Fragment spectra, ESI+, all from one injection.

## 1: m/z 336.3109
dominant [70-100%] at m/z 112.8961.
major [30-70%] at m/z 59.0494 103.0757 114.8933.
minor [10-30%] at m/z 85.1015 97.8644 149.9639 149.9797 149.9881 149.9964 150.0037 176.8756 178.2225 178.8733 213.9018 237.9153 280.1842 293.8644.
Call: Best ion formula, uncertain: C18H42NO4+. Some main peaks are unassigned, so the spectrum may be mixed. Retention 627 s. CE 35.

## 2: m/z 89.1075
dominant [70-100%] at m/z 72.0812 [C4H10N+ loss of NH3].
trace [0-10%] at m/z 64.0675 75.0953 79.0322.
Call: Likely formula C4H12N2 ([M+H]+, ion C4H13N2+). Likely class: Organonitrogen compounds. (p = 0.83). Retention 631 s. CE 35.
Ranked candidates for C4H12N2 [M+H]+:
Putrescine, NCCCCN: 0.37
1,1-Dimethylethylenediamine, CN(C)CCN: 0.06
N-Ethylethylenediamine, CCNCCN: 0.04
other: 0.53

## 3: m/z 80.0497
dominant [70-100%] at m/z 80.0499 [precursor].
trace [0-10%] at m/z 53.0389 [C4H5+ loss of HCN] 62.0816 65.5332.
Call: Composition C5H6N+; not identified further. A better scan would help confirm this. (p = 0.97). Retention 628 s. CE 35.

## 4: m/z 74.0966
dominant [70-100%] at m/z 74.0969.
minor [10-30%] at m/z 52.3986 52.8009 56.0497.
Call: Composition C4H12N+; not identified further. A better scan would help confirm this. Retention 630 s. CE 35.

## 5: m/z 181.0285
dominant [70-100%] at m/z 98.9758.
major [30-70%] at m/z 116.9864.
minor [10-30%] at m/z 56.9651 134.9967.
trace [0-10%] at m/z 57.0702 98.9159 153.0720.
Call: Reads as inorganic or metal-containing ion. (p = 0.80). Retention 632 s. CE 35.

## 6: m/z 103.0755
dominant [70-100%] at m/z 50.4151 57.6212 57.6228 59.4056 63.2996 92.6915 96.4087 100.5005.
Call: Composition C5H11O2+; not identified further. A better scan would help confirm this. Some main peaks are unassigned, so the spectrum may be mixed. Retention 632 s. CE 35.

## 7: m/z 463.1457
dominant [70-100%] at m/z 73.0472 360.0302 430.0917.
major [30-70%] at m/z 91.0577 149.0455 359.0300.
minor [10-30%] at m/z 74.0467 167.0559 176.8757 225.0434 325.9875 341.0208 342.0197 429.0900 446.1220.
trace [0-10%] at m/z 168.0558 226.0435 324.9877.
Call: Reads as siloxane background ion. (p = 0.95). Retention 631 s. CE 35.

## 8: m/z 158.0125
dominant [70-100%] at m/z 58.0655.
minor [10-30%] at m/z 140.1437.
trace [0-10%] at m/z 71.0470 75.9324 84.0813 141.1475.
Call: Reads as inorganic or metal-containing ion. A better scan would help confirm this. (p = 0.78) The spectrum may be mixed. Retention 632 s. CE 35.

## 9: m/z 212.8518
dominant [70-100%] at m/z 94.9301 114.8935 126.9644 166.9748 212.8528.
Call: Reads as inorganic or metal-containing ion. (p = 0.65). Retention 634 s. CE 35.

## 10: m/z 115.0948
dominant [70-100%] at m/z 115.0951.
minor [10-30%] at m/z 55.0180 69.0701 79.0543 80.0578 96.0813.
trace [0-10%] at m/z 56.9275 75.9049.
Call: [M+H]+ of C6H11NO; best candidate, uncertain: Caprolactam, OC1=NCCCCC1. The selected precursor is its M+1 isotope peak. (p = 0.68) The spectrum may be mixed. Retention 628 s. CE 35.

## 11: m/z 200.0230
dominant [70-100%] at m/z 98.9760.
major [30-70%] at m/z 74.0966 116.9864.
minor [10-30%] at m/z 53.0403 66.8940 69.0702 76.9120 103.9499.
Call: Reads as inorganic or metal-containing ion. (p = 0.80). Retention 630 s. CE 35.

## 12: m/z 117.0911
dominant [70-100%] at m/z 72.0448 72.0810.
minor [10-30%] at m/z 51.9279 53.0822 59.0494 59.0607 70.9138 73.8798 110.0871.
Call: Likely formula C6H12O2 ([M+H]+, ion C6H13O2+). Some main peaks are unassigned, so the spectrum may be mixed. Retention 630 s. CE 35.

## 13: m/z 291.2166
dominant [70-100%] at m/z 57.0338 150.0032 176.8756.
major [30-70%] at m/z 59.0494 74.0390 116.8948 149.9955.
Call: Best ion formula, uncertain: C15H31O5+. Retention 632 s. CE 35.

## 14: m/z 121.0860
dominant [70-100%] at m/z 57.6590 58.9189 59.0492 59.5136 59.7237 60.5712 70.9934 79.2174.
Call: Likely formula C5H12O3 ([M+H]+, ion C5H13O3+). Some main peaks are unassigned, so the spectrum may be mixed. Retention 632 s. CE 35.

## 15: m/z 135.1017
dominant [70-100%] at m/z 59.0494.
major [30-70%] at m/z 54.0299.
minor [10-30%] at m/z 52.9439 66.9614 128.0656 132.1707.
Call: Likely formula C6H14O3 ([M+H]+, ion C6H15O3+). Retention 635 s. CE 35.

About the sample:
Source: Vibrio cholerae
Instrument: Thermo Fusion Orbitrap
Strain: N16961 background
Method: hilic pos
Material: bacterial cells
Sample: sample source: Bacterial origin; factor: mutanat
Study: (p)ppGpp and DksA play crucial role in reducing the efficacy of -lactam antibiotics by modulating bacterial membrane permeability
